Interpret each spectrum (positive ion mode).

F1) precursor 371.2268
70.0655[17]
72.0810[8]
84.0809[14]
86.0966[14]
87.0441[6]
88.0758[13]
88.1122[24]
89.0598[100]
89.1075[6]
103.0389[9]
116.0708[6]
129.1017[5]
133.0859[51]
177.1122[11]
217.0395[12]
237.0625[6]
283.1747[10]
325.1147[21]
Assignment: Low-mass fragments fit 116.0708 C5H10NO2+, 103.0389 C4H7O3+, 89.1075 C4H13N2+, 89.0598 C4H9O2+, 88.1122 C5H14N+, 88.0758 C4H10NO+, 87.0441 C4H7O2+, 86.0966 C5H12N+, 84.0809 C5H10N+, 72.0810 C4H10N+, 70.0655 C4H8N+. No formula scored well. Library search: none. Elutes at 90 s.

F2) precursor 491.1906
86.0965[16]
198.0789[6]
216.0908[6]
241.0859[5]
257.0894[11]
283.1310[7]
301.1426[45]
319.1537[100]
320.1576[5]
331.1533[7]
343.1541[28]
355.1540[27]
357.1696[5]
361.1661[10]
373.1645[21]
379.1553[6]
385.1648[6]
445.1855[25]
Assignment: Precursor loses CH2O2 to 445.1855. Low-mass fragments fit 86.0965 C5H12N+. No formula scored well. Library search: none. Elutes at 104 s.

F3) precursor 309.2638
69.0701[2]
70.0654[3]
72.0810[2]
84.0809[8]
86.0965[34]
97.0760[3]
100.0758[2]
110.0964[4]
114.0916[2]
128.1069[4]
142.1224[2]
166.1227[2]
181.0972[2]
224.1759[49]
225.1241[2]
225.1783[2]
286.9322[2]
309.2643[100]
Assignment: Low-mass fragments fit 128.1069 C7H14NO+, 110.0964 C7H12N+, 97.0760 C5H9N2+, 86.0965 C5H12N+, 84.0809 C5H10N+, 70.0654 C4H8N+. Tentative formulas, best first: C17H33N4O+, score 0.12. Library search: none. Elutes at 99 s.

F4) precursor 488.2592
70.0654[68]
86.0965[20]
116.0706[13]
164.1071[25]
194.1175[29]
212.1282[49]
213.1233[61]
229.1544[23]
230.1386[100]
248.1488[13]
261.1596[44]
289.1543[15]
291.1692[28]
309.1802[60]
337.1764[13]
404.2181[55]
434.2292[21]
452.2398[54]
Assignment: Likely formula C22H37N3O9 ([M+H]+, ion C22H38N3O9+). Estimated probability 0.83. Elutes at 93 s.
Fragment ions: 70.0654 C4H8N+; 86.0965 C5H12N+; 116.0706 C5H10NO2+; 164.1071 C10H14NO+; 194.1175 C11H16NO2+; 212.1282 C11H18NO3+; 213.1233 C10H17N2O3+; 229.1544 C11H21N2O3+; 230.1386 C11H20NO4+; 248.1488 C11H22NO5+; 261.1596 C15H21N2O2+; 291.1692 C16H23N2O3+; 309.1802 C16H25N2O4+; 337.1764 C17H25N2O5+; 404.2181 C21H30N3O5+ (loss of CH8O4); 434.2292 C22H32N3O6+ (loss of 3 H2O); 452.2398 C22H34N3O7+ (loss of 2 H2O)
Structure candidates for C22H37N3O9 [M+H]+, most likely first: CC(C)CC(NCC(=O)C(O)C(O)C(O)CO)C(=O)N1CCCC1C(=O)N1CCCC1C(=O)O (in silico) (0.09); CCC(C)C(NCC(=O)C(O)C(O)C(O)CO)C(=O)N1CCCC1C(=O)N1CCCC1C(=O)O (in silico) (0.05); none of these (0.86)

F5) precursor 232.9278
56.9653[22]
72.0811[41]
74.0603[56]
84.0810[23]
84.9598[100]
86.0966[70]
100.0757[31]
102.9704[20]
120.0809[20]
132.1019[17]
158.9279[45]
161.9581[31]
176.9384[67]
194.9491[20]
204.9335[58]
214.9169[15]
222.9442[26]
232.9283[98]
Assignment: Likely inorganic or metal-containing ion. Estimated probability 0.80. Elutes at 88 s.

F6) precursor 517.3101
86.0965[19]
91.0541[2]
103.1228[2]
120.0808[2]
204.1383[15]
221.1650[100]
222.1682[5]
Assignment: Low-mass fragments fit 86.0965 C5H12N+. Tentative formulas, best first: C25H45N2O9+, score 0.16. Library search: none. Elutes at 97 s.

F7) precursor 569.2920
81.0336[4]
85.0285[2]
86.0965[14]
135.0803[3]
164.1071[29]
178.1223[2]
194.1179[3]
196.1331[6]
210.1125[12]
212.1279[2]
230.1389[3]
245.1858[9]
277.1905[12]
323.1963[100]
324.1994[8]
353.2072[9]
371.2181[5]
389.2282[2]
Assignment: Low-mass fragments fit 164.1071 C10H14NO+, 86.0965 C5H12N+. No formula scored well. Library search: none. Elutes at 99 s.

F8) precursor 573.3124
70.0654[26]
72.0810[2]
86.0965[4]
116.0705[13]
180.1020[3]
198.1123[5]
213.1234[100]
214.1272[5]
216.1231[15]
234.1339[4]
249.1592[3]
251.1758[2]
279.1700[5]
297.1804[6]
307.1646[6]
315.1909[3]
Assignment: Likely formula C26H44N4O10 ([M+H]+, ion C26H45N4O10+). Estimated probability 0.85. Elutes at 100 s.
Fragment ions: 70.0654 C4H8N+; 116.0705 C5H10NO2+; 198.1123 C10H16NO3+; 213.1234 C10H17N2O3+; 216.1231 C10H18NO4+; 279.1700 C15H23N2O3+; 297.1804 C15H25N2O4+; 307.1646 C16H23N2O4+

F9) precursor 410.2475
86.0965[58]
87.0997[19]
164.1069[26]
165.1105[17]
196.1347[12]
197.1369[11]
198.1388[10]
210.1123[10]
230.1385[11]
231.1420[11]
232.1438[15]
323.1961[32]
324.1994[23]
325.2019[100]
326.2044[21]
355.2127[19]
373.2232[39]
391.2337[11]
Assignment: Low-mass fragments fit 86.0965 C5H12N+. No formula scored well. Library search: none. Elutes at 106 s.

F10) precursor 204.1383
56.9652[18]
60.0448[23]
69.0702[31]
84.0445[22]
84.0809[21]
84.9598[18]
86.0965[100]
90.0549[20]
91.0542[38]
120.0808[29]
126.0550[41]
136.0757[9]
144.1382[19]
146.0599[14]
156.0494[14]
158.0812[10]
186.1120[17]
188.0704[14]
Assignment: Likely formula C13H17NO ([M+H]+, ion C13H18NO+). Estimated probability 0.81. Elutes at 93 s.
Fragment ions: 60.0448 C2H6NO+; 69.0702 C5H9+; 84.0445 C4H6NO+; 84.0809 C5H10N+; 86.0965 C5H12N+; 91.0542 C7H7+; 120.0808 C8H10N+ (loss of C5H8O); 136.0757 C8H10NO+ (loss of C5H8); 146.0599 C9H8NO+ (loss of C4H10)
Structure candidates for C13H17NO [M+H]+, most likely first: 2-phenyl-1-piperidin-1-ylethanone, O=C(Cc1ccccc1)N1CCCCC1 (0.21); none of these (0.79)

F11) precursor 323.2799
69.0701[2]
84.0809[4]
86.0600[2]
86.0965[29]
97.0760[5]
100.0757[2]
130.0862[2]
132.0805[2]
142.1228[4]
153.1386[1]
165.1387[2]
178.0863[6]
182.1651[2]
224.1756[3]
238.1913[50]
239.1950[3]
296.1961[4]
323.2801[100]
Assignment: Low-mass fragments fit 142.1228 C8H16NO+, 97.0760 C5H9N2+, 86.0965 C5H12N+, 84.0809 C5H10N+. Tentative formulas, best first: C18H35N4O+, score 0.18. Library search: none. Elutes at 98 s.

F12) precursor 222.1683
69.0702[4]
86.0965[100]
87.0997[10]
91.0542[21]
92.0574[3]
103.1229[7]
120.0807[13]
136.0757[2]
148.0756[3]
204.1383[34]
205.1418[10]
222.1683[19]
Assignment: Likely formula C13H20N2O ([M+H]+, ion C13H21N2O+). Class: Benzene and substituted derivatives. What was isolated is the M+1 isotope of that ion. Estimated probability 0.92. Elutes at 92 s.

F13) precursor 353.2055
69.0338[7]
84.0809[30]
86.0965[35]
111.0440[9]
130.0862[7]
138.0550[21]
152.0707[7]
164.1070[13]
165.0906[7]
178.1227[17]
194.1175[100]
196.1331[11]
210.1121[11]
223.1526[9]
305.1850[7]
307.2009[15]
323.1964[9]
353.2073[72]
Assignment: Tentative composition C18H29N2O5+. Estimated probability 0.78. Elutes at 111 s.
Fragment ions: 69.0338 C4H5O+; 84.0809 C5H10N+; 86.0965 C5H12N+; 111.0440 C6H7O2+; 130.0862 C6H12NO2+; 138.0550 C7H8NO2+; 152.0707 C8H10NO2+; 164.1070 C10H14NO+; 165.0906 C10H13O2+; 178.1227 C11H16NO+; 194.1175 C11H16NO2+; 196.1331 C11H18NO2+; 210.1121 C11H16NO3+; 305.1850 C17H25N2O3+ (loss of CH4O2); 307.2009 C17H27N2O3+ (loss of CH2O2); 323.1964 C17H27N2O4+ (loss of CH2O); 353.2073 C18H29N2O5+ precursor

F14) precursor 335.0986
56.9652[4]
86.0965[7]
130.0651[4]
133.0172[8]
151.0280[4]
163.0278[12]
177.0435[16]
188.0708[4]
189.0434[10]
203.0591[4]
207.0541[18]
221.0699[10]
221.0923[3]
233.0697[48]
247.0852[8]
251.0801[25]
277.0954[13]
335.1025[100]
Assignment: Likely metal adduct ion. Estimated probability 0.61. Elutes at 97 s.

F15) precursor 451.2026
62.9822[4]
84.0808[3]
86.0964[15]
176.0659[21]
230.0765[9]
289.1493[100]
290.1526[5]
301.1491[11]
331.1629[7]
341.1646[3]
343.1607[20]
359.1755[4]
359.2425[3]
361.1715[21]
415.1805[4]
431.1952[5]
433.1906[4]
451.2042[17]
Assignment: Precursor loses C6H10O5 to 289.1493. Low-mass fragments fit 86.0964 C5H12N+. Tentative formulas, best first: C19H36N2O6PS+, score 0.20. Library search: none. Elutes at 113 s.

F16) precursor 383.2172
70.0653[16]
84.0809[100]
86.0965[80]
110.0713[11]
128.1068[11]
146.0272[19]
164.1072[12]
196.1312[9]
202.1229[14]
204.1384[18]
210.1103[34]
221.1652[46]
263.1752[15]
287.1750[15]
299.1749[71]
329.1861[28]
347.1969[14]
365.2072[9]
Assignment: Precursor loses 2 H2O to 347.1969, 3 H2O to 329.1861, C6H10O5 to 221.1652. Tentative formulas, best first: C19H31N2O6+, score 0.90. The first would be C19H30N2O6 as [M+H]+. Under C19H31N2O6+: main product ions: 365.2072 C19H29N2O5+, 347.1969 C19H27N2O4+, 329.1861 C19H25N2O3+, 299.1749 C18H23N2O2+, 287.1750 C17H23N2O2+, 263.1752 C15H23N2O2+, 221.1652 C13H21N2O+, 204.1384 C13H18NO+, 202.1229 C13H16NO+, 164.1072 C10H14NO+, 128.1068 C7H14NO+, 86.0965 C5H12N+, 84.0809 C5H10N+, 70.0653 C4H8N+. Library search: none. Elutes at 98 s.

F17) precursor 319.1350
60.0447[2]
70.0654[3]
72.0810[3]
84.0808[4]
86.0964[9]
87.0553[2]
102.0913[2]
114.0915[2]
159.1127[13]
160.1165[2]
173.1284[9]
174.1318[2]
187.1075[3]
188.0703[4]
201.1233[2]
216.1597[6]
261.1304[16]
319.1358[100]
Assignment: Low-mass fragments fit 114.0915 C6H12NO+, 102.0913 C5H12NO+, 87.0553 C3H7N2O+, 86.0964 C5H12N+, 84.0808 C5H10N+, 72.0810 C4H10N+, 70.0654 C4H8N+, 60.0447 C2H6NO+. No formula scored well. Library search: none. Elutes at 107 s.

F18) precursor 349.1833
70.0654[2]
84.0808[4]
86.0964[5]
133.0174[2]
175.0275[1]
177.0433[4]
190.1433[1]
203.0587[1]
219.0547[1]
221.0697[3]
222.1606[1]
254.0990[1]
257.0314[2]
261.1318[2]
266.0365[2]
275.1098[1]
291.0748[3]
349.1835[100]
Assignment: Low-mass fragments fit 86.0964 C5H12N+, 84.0808 C5H10N+, 70.0654 C4H8N+. No formula scored well. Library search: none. Elutes at 106 s.

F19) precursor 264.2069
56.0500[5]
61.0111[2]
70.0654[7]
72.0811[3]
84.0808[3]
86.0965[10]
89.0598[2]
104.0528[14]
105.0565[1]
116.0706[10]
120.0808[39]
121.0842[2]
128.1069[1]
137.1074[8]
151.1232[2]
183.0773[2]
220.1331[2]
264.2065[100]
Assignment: Tentative composition C15H26N3O+. This ion alone may not settle the call. Estimated probability 0.52. Elutes at 94 s.
Fragment ions: 56.0500 C3H6N+; 70.0654 C4H8N+; 72.0811 C4H10N+; 84.0808 C5H10N+; 86.0965 C5H12N+; 120.0808 C8H10N+; 137.1074 C8H13N2+; 151.1232 C9H15N2+; 264.2065 C15H26N3O+ precursor

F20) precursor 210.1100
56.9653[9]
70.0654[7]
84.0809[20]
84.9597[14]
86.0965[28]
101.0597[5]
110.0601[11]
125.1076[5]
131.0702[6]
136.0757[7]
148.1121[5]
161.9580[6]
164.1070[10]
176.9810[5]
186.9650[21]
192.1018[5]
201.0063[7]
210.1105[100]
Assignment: The ion is C9H17NNaO3+. This ion alone may not settle the call. Elutes at 89 s.

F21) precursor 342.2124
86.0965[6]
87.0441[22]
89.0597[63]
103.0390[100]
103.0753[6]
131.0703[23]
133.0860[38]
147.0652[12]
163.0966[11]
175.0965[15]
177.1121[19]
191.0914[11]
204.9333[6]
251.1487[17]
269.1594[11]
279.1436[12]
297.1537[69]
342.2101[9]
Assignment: [M+NH4]+ of C14H28O8; a weak lead is CCOC(=O)COCCOCCOCCOCCOCCO or something close to it. Estimated probability 0.51. Elutes at 98 s.
Fragment ions: 87.0441 C4H7O2+; 89.0597 C4H9O2+; 103.0390 C4H7O3+; 103.0753 C5H11O2+; 131.0703 C6H11O3+; 147.0652 C6H11O4+; 163.0966 C7H15O4+; 175.0965 C8H15O4+; 177.1121 C8H17O4+; 251.1487 C11H23O6+ (loss of C3H9NO2); 269.1594 C11H25O7+ (loss of C3H7NO); 279.1436 C12H23O7+ (loss of C2H9NO); 297.1537 C12H25O8+ (loss of C2H7N); 342.2101 C14H32NO8+ precursor
Structure candidates for C14H28O8 [M+NH4]+, most likely first: CCOC(=O)COCCOCCOCCOCCOCCO (0.42); none of these (0.58)

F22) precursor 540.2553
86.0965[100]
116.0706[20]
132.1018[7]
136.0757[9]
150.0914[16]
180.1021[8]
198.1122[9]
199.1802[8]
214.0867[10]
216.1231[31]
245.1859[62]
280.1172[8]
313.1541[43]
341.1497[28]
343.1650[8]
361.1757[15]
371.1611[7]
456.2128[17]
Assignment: Likely formula C25H37N3O10 ([M+H]+, ion C25H38N3O10+). Class: Carboxylic acids and derivatives. Estimated probability 0.87. Elutes at 101 s.
Fragment ions: 86.0965 C5H12N+; 116.0706 C5H10NO2+; 132.1018 C6H14NO2+; 136.0757 C8H10NO+; 150.0914 C9H12NO+; 180.1021 C10H14NO2+; 198.1122 C10H16NO3+; 199.1802 C11H23N2O+; 214.0867 C13H12NO2+; 216.1231 C10H18NO4+; 245.1859 C12H25N2O3+; 280.1172 C14H18NO5+; 313.1541 C18H21N2O3+; 343.1650 C19H23N2O4+; 361.1757 C19H25N2O5+; 456.2128 C24H30N3O6+ (loss of CH8O4)
Structure candidates for C25H37N3O10 [M+H]+, most likely first: CC(C)C(NCC(=O)C(O)C(O)C(O)CO)C(=O)NC(Cc1ccc(O)cc1)C(=O)N1CCCC1C(=O)O (in silico) (0.11); CC(C)C(NC(=O)C(Cc1ccc(O)cc1)NCC(=O)C(O)C(O)C(O)CO)C(=O)N1CCCC1C(=O)O (in silico) (0.06); none of these (0.83)

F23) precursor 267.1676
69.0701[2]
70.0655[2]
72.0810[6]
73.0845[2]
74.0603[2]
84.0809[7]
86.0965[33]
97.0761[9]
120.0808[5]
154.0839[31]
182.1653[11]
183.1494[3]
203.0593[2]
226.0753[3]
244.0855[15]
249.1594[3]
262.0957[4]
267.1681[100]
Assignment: [M+Na]+ of C12H24N2O3; a weak lead is Leucylleucine, CC(C)CC(N)C(=O)NC(CC(C)C)C(=O)O or something close to it. Class: Carboxylic acids and derivatives. A better scan would help confirm this. Estimated probability 0.55. Elutes at 102 s.
Fragment ions: 69.0701 C5H9+; 70.0655 C4H8N+; 72.0810 C4H10N+; 74.0603 C3H8NO+; 84.0809 C5H10N+; 86.0965 C5H12N+; 97.0761 C5H9N2+; 120.0808 C8H10N+; 154.0839 C6H13NNaO2+; 183.1494 C10H19N2O+ (loss of C2H5NaO2); 267.1681 C12H24N2NaO3+ precursor
Structure candidates for C12H24N2O3 [M+Na]+, most likely first: Isoleucylisoleucine, CCC(C)C(N)C(=O)NC(C(=O)O)C(C)CC (0.05); H-Ile-Leu-OH, CCC(C)C(N)C(=O)NC(CC(C)C)C(=O)O (0.04); Leucylleucine, CC(C)CC(N)C(=O)NC(CC(C)C)C(=O)O (0.03); none of these (0.88)

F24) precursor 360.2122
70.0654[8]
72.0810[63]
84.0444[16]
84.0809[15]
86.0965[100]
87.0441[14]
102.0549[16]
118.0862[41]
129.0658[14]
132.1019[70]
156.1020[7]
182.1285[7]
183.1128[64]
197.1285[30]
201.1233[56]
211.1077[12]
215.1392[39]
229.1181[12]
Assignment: [M+H]+ of C16H29N3O6; a weak lead is Glu-Val-Leu, CC(C)CC(NC(=O)C(NC(=O)C(N)CCC(=O)O)C(C)C)C(=O)O or something close to it. Estimated probability 0.52. Elutes at 101 s.
Fragment ions: 70.0654 C4H8N+; 72.0810 C4H10N+; 84.0444 C4H6NO+; 84.0809 C5H10N+; 86.0965 C5H12N+; 87.0441 C4H7O2+; 102.0549 C4H8NO2+; 118.0862 C5H12NO2+; 129.0658 C5H9N2O2+; 132.1019 C6H14NO2+; 156.1020 C8H14NO2+; 182.1285 C9H16N3O+; 183.1128 C9H15N2O2+; 197.1285 C10H17N2O2+; 201.1233 C9H17N2O3+; 211.1077 C10H15N2O3+; 215.1392 C10H19N2O3+; 229.1181 C10H17N2O4+
Structure candidates for C16H29N3O6 [M+H]+, most likely first: Glu-Val-Leu, CC(C)CC(NC(=O)C(NC(=O)C(N)CCC(=O)O)C(C)C)C(=O)O (0.36); Glu-Val-Ile, CCC(C)C(NC(=O)C(NC(=O)C(N)CCC(=O)O)C(C)C)C(=O)O (0.05); none of these (0.59)

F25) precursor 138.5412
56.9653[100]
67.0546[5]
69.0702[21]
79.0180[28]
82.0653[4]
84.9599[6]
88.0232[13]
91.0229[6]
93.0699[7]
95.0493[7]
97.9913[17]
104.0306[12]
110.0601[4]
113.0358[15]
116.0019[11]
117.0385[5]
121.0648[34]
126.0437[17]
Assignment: No formula scored well. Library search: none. Elutes at 94 s.

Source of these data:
Organism or sample type: Homo sapiens
Instrument: Q Exactive
Study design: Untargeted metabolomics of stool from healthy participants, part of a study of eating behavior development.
Method: C18 RP-UHPLC, Q Exactive, positive mode
Material: stool
Clinical group: healthy
Extract: ethanol-water (9:1)
Study: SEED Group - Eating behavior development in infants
